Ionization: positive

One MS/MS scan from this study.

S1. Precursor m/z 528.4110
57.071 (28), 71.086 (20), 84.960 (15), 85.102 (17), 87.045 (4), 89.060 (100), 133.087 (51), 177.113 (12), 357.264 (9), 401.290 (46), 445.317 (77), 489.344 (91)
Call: Likely CCCCCCCCCCOCCOCCOCCOCCOCCOCCOCCOCCO or a close isomer (C26H54O9, [M+NH4]+). Much of the strong signal is not assigned to this ion.
